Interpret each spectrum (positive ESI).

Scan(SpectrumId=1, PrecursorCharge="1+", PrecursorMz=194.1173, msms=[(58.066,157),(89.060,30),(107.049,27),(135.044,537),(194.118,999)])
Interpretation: [M]+ of C11H16NO2; best candidate, uncertain: (4-carboxyphenyl)methyl-trimethylazanium, C[N+](C)(C)Cc1ccc(C(=O)O)cc1. RT = 214 s.
Possible structures for C11H16NO2 [M]+ (probability): (4-carboxyphenyl)methyl-trimethylazanium, C[N+](C)(C)Cc1ccc(C(=O)O)cc1: 0.57; (3-carboxyphenyl)methyl-trimethylazanium, C[N+](C)(C)Cc1cccc(C(=O)O)c1: 0.06; none of these: 0.37
Assigned peaks: 194.118: C11H16NO2+ (precursor); 135.044: C8H7O2+ loss of C3H9N; 107.049: C7H7O+ loss of C4H9NO; 58.066: C3H8N+

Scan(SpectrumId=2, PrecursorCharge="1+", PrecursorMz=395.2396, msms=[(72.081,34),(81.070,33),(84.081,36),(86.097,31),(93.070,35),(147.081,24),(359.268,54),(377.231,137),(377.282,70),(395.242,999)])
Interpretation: By mass alone: 93.070 C7H9+, 86.097 C5H12N+, 84.081 C5H10N+, 81.070 C6H9+, 72.081 C4H10N+. Often a marker: 86.097 (leucine or isoleucine immonium), 84.081 (lysine or pipecolate immonium); isomers are possible. Formula: undetermined. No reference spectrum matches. RT = 216 s

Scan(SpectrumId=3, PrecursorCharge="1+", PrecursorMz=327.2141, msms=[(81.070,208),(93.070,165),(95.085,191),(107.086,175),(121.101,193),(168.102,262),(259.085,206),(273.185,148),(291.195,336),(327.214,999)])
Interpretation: By mass alone: 121.101 C9H13+, 107.086 C8H11+, 95.085 C7H11+, 93.070 C7H9+, 81.070 C6H9+. Formula: undetermined. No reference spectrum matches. RT = 216 s

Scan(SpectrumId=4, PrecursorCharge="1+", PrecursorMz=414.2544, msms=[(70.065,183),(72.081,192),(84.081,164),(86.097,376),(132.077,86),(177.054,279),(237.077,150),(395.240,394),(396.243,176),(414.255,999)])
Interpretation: Tentative composition C24H33FN3O2+. RT = 217 s.
Possible structures for C24H32FN3O2 [M+H]+ (probability): CCCN(C)CC1Oc2ncc(-c3ccc(F)cc3)cc2C(=O)N(C(C)C)CC1C (in silico): 0.11; none of these: 0.89
Assigned peaks: 414.255: C24H33FN3O2+ (precursor); 177.054: C8H7N3O2+•; 132.077: C4H10N3O2+; 86.097: C5H12N+; 84.081: C5H10N+; 72.081: C4H10N+; 70.065: C4H8N+

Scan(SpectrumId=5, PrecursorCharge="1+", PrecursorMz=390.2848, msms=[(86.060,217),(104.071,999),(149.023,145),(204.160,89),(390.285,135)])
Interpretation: Tentative composition C20H40NO6+. A better scan would help confirm this. RT = 217 s.
Assigned peaks: 390.285: C20H40NO6+ (precursor); 204.160: C10H22NO3+; 149.023: C8H5O3+

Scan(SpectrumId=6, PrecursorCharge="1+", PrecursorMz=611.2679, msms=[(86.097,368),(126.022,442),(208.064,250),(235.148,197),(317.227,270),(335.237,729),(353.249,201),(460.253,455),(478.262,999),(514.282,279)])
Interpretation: Likely formula C26H43NO10S2 ([M+NH4]+, ion C26H47N2O10S2+). RT = 217 s.
Assigned peaks: 514.282: C26H44NO7S+ loss of H3NO3S; 208.064: C7H14NO4S+; 126.022: C2H8NO3S+; 86.097: C5H12N+

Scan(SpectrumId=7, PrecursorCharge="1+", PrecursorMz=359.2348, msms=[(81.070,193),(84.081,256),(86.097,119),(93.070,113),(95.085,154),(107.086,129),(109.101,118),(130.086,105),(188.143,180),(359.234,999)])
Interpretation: By mass alone: 109.101 C8H13+, 107.086 C8H11+, 95.085 C7H11+, 93.070 C7H9+, 86.097 C5H12N+, 84.081 C5H10N+, 81.070 C6H9+. Often a marker: 86.097 (leucine or isoleucine immonium), 84.081 (lysine or pipecolate immonium); isomers are possible. Formula candidates: C21H31N2O3+ (score 0.10, explains 100%). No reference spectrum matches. RT = 217 s

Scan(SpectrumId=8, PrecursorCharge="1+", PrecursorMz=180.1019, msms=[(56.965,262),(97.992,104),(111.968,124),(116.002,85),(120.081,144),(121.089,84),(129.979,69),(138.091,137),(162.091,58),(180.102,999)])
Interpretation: The ion is C10H14NO2+. RT = 218 s

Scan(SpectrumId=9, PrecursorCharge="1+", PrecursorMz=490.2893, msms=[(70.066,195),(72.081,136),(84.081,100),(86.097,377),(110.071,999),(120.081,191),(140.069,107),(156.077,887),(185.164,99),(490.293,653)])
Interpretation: By mass alone: 120.081 C8H10N+, 110.071 C5H8N3+, 86.097 C5H12N+, 84.081 C5H10N+, 72.081 C4H10N+, 70.066 C4H8N+. Often a marker: 120.081 (phenylalanine immonium), 110.071 (histidine immonium), 86.097 (leucine or isoleucine immonium); isomers are possible. Formula: undetermined. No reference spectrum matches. RT = 218 s

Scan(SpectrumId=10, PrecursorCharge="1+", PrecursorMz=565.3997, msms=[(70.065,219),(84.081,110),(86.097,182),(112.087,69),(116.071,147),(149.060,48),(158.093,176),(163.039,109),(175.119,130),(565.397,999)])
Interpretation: [M+H]+ of C30H52N4O6; a weak lead is Arg-CA, CC(CCC(=O)NC(CCCNC(=N)N)C(=O)O)C1CCC2C3C(O)CC4CC(O)CCC4(C)C3CC(O)C12C or something close to it. Class: Steroids and steroid derivatives. RT = 218 s.
Assigned peaks: 565.397: C30H53N4O6+ (precursor); 175.119: C6H15N4O2+; 163.039: C9H7O3+; 158.093: C6H12N3O2+; 149.060: C9H9O2+; 116.071: C5H10NO2+; 112.087: C5H10N3+; 86.097: C5H12N+; 84.081: C5H10N+; 70.065: C4H8N+

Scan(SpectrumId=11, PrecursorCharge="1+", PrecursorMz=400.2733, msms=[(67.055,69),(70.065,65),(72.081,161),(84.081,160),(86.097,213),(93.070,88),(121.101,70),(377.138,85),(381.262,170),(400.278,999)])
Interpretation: By mass alone: 121.101 C9H13+, 93.070 C7H9+, 86.097 C5H12N+, 84.081 C5H10N+, 72.081 C4H10N+, 70.065 C4H8N+, 67.055 C5H7+. Often a marker: 86.097 (leucine or isoleucine immonium), 84.081 (lysine or pipecolate immonium), 70.065 (proline immonium); isomers are possible. Formula: undetermined. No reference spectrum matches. RT = 219 s

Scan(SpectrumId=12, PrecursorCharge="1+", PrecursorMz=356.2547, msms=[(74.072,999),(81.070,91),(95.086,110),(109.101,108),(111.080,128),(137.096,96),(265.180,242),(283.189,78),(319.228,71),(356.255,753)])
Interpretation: Likely formula C18H33N3O4 ([M+H]+, ion C18H34N3O4+). A better scan would help confirm this. RT = 219 s.
Assigned peaks: 356.255: C18H34N3O4+ (precursor); 265.180: C16H25O3+ loss of C2H9N3O; 137.096: C9H13O+; 111.080: C7H11O+; 109.101: C8H13+; 95.086: C7H11+; 81.070: C6H9+

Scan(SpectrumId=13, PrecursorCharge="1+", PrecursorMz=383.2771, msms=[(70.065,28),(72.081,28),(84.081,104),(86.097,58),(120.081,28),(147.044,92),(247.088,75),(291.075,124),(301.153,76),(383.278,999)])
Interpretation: By mass alone: 120.081 C8H10N+, 86.097 C5H12N+, 84.081 C5H10N+, 72.081 C4H10N+, 70.065 C4H8N+. Often a marker: 120.081 (phenylalanine immonium), 86.097 (leucine or isoleucine immonium), 84.081 (lysine or pipecolate immonium); isomers are possible. Formula: undetermined. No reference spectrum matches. RT = 220 s

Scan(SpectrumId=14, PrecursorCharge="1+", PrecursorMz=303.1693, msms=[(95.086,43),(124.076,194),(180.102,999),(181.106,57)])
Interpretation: Tentative composition C17H23N2O3+. RT = 221 s.
Assigned peaks: 180.102: C10H14NO2+; 124.076: C7H10NO+; 95.086: C7H11+

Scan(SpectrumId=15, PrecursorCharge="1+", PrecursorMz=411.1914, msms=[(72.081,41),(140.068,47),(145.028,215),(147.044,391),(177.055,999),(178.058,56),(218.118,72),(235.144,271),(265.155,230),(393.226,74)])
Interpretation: [M+H]+ of C23H26N2O5, probably COc1cc(C=CC(=O)NCCCCNC(=O)C=Cc2ccc(O)cc2)ccc1O. Class: Cinnamic acids and derivatives. RT = 221 s.
Possible structures for C23H26N2O5 [M+H]+ (probability): COc1cc(C=CC(=O)NCCCCNC(=O)C=Cc2ccc(O)cc2)ccc1O: 0.71; Coumaroyl feruloylputrescine, COc1cc(C=CC(=O)N(CCCCN)C(=O)C=Cc2ccc(O)cc2)ccc1O: 0.04; none of these: 0.25
Assigned peaks: 265.155: C14H21N2O3+; 235.144: C13H19N2O2+ from *NCCCCNC(=O)C=Cc1ccc(O)cc1; 218.118: C13H16NO2+ from *CCCCNC(=O)C=Cc1ccc(O)cc1; 177.055: C10H9O3+ feruloyl acylium; 147.044: C9H7O2+ coumaroyl acylium; 145.028: C9H5O2+; 72.081: C4H10N+

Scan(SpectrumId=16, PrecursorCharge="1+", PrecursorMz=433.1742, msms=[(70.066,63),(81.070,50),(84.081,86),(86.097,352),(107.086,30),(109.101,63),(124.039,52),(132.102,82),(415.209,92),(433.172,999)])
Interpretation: [M+Na]+ of C23H26N2O5; best candidate, uncertain: COc1cc(C=CC(=O)NCCCCNC(=O)C=Cc2ccc(O)cc2)ccc1O. Class: Cinnamic acids and derivatives. Another ion of the same compound would help confirm this. RT = 221 s.
Assigned peaks: 433.172: C23H26N2NaO5+ (precursor); 132.102: C6H14NO2+; 124.039: C6H6NO2+; 109.101: C8H13+; 107.086: C8H11+; 86.097: C5H12N+; 84.081: C5H10N+; 81.070: C6H9+; 70.066: C4H8N+

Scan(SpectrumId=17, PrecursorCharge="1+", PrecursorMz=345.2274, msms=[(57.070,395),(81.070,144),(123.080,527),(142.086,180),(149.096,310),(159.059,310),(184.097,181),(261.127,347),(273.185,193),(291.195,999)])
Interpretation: [M+H]+ of C18H32O6; a weak lead is delta14-9-PhytoF, CCC(O)C=CC(O)C1CC(O)C(CCCCCCCC(=O)O)O1 or something close to it. RT = 222 s.
Possible structures for C18H32O6 [M+H]+ (probability): delta14-9-PhytoF, CCC(O)C=CC(O)C1CC(O)C(CCCCCCCC(=O)O)O1: 0.07; FA 18:2+4O, CCC(O)C1CC(O)C(C=CC(O)CCCCCCCC(=O)O)O1: 0.06; delta14-10-PhytoF, CCC(O)C=CC1OC(C(O)CCCCCCCC(=O)O)CC1O: 0.05; none of these: 0.82
Assigned peaks: 291.195: C18H27O3+ loss of 3 H2O; 273.185: C18H25O2+ loss of H8O4; 149.096: C10H13O+; 123.080: C8H11O+; 81.070: C6H9+; 57.070: C4H9+

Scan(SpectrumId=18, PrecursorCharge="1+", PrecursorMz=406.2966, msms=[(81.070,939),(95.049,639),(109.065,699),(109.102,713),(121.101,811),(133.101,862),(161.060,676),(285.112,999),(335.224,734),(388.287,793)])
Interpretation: Losses from the precursor: H2O to 388.287. By mass alone: 133.101 C10H13+, 121.101 C9H13+, 109.102 C8H13+, 95.049 C6H7O+, 81.070 C6H9+. Formula: undetermined. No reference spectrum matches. RT = 222 s

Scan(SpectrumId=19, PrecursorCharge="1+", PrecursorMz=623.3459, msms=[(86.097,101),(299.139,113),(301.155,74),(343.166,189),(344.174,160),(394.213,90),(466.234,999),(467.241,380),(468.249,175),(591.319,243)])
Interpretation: Tentative composition C34H47N4O7+. RT = 223 s.
Assigned peaks: 591.319: C33H43N4O6+ loss of CH4O; 468.249: C26H34N3O5+; 466.234: C26H32N3O5+; 394.213: C23H28N3O3+; 344.174: C19H24N2O4+•; 343.166: C19H23N2O4+; 301.155: C17H21N2O3+; 299.139: C17H19N2O3+; 86.097: C5H12N+

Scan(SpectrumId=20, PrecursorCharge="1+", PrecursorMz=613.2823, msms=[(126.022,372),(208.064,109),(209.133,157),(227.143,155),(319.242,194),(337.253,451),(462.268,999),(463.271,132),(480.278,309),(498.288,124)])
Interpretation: [M+NH4]+ of C26H45NO10S2; a weak lead is 3-Sulfocholyltaurine, CC(CCC(=O)NCCS(=O)(=O)O)C1CCC2C3C(O)CC4CC(OS(=O)(=O)O)CCC4(C)C3CC(O)C12C or something close to it. Class: Steroids and steroid derivatives. RT = 224 s.
Possible structures for C26H45NO10S2 [M+NH4]+ (probability): 3-Sulfocholyltaurine, CC(CCC(=O)NCCS(=O)(=O)O)C1CCC2C3C(O)CC4CC(OS(=O)(=O)O)CCC4(C)C3CC(O)C12C: 0.28; CC(CCC(=O)NCCS(=O)(=O)O)C1CCC2C3C(OS(=O)(=O)O)CC4CC(O)CCC4(C)C3CC(O)C12C: 0.14; CC(CCC(=O)NCCS(=O)(=O)O)C1CCC2C3C(O)CC4CC(O)CCC4(C)C3CC(OS(=O)(=O)O)C12C (in silico): 0.03; none of these: 0.55
Assigned peaks: 480.278: C22H42NO10+; 462.268: C22H40NO9+; 227.143: C16H19O+; 208.064: C7H14NO4S+; 126.022: C2H8NO3S+

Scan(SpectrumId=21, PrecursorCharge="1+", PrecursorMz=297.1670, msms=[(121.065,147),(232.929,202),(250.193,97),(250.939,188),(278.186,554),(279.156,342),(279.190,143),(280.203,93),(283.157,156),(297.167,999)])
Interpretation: Tentative composition C14H26NaO5+. A better scan would help confirm this. RT = 224 s

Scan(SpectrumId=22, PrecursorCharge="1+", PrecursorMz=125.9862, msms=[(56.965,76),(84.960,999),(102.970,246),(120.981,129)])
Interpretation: Reads as calcium adduct ion (CaC3H4NO2+). RT = 225 s

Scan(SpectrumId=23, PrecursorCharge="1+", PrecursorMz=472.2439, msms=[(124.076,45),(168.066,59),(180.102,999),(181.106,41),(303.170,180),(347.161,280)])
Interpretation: Tentative composition C25H34N3O6+. Another ion of the same compound would help confirm this. RT = 226 s.
Assigned peaks: 347.161: C18H23N2O5+; 303.170: C17H23N2O3+; 180.102: C10H14NO2+; 168.066: C8H10NO3+; 124.076: C7H10NO+

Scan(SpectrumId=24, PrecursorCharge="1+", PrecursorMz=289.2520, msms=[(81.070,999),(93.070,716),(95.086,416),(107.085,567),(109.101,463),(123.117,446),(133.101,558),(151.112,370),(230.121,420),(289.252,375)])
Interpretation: By mass alone: 151.112 C10H15O+, 133.101 C10H13+, 123.117 C9H15+, 109.101 C8H13+, 107.085 C8H11+, 95.086 C7H11+, 93.070 C7H9+, 81.070 C6H9+. Formula: undetermined. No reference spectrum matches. RT = 227 s

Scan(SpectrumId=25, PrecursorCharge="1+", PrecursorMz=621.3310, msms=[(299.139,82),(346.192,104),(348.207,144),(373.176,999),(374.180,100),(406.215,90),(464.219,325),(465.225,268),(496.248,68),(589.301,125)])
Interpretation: Tentative composition C34H45N4O7+. RT = 227 s.
Assigned peaks: 589.301: C33H41N4O6+ loss of CH4O; 496.248: C32H34NO4+; 465.225: C26H31N3O5+•; 464.219: C26H30N3O5+; 373.176: C20H25N2O5+; 348.207: C22H26N3O+; 346.192: C22H24N3O+; 299.139: C17H19N2O3+

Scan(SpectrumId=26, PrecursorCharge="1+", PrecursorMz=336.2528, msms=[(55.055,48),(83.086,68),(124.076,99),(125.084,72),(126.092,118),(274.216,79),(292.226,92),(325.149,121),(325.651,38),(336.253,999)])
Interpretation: Likely formula C20H33NO3 ([M+H]+, ion C20H34NO3+). RT = 228 s.
Assigned peaks: 336.253: C20H34NO3+ (precursor); 292.226: C18H30NO2+ loss of C2H4O; 274.216: C18H28NO+ loss of C2H6O2; 126.092: C7H12NO+; 124.076: C7H10NO+; 83.086: C6H11+; 55.055: C4H7+

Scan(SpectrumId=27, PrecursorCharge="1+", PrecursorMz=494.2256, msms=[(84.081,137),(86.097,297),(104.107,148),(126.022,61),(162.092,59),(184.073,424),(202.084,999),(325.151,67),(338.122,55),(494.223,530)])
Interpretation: By mass alone: 104.107 C5H14NO+, 86.097 C5H12N+, 84.081 C5H10N+. Formula: undetermined. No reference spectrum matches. RT = 228 s

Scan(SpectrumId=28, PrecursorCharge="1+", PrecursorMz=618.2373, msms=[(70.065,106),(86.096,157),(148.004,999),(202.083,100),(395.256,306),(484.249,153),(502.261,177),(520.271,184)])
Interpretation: [M+Na]+ of C26H45NO10S2; a weak lead is 3-Sulfocholyltaurine, CC(CCC(=O)NCCS(=O)(=O)O)C1CCC2C3C(O)CC4CC(OS(=O)(=O)O)CCC4(C)C3CC(O)C12C or something close to it. Class: Steroids and steroid derivatives. RT = 228 s.
Possible structures for C26H45NO10S2 [M+Na]+ (probability): 3-Sulfocholyltaurine, CC(CCC(=O)NCCS(=O)(=O)O)C1CCC2C3C(O)CC4CC(OS(=O)(=O)O)CCC4(C)C3CC(O)C12C: 0.13; CC(CCC(=O)NCCS(=O)(=O)O)C1CCC2C3C(OS(=O)(=O)O)CC4CC(O)CCC4(C)C3CC(O)C12C: 0.09; CC(CCC(=O)NCCS(=O)(=O)O)C1CCC2C3C(OS(=O)(=O)O)C(O)C4CC(O)CCC4(C)C3CCC12C: 0.07; none of these: 0.71
Assigned peaks: 520.271: C26H43NNaO6S+ loss of H2O4S; 202.083: C10H13NNaO2+; 86.096: C5H12N+; 70.065: C4H8N+

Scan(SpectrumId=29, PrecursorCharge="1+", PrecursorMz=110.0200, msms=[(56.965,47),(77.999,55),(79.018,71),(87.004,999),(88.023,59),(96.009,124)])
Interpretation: Reads as magnesium adduct ion (MgC2H4N3O+). A better scan would help confirm this. RT = 228 s

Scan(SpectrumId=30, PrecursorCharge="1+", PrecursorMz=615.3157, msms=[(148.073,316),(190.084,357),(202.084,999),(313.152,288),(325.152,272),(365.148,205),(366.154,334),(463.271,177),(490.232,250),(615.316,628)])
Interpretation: [M+Na]+ of C33H44N4O6; best candidate, uncertain: Urobilinogen, CCC1=C(C)C(Cc2[nH]c(Cc3[nH]c(CC4NC(=O)C(C)=C4CC)c(C)c3CCC(=O)O)c(CCC(=O)O)c2C)NC1=O. Class: Tetrapyrroles and derivatives. RT = 229 s.
Possible structures for C33H44N4O6 [M+Na]+ (probability): Urobilinogen, CCC1=C(C)C(Cc2[nH]c(Cc3[nH]c(CC4NC(=O)C(C)=C4CC)c(C)c3CCC(=O)O)c(CCC(=O)O)c2C)NC1=O: 0.63; CCC1=C(C)C(Cc2[nH]c(Cc3[nH]c(CC4NC(=O)C(CC)=C4C)c(C)c3CCC(=O)O)c(CCC(=O)O)c2C)NC1=O: 0.04; none of these: 0.33
Assigned peaks: 615.316: C33H44N4NaO6+ (precursor); 202.084: C10H13NNaO2+; 190.084: C9H13NNaO2+; 148.073: C7H11NNaO+
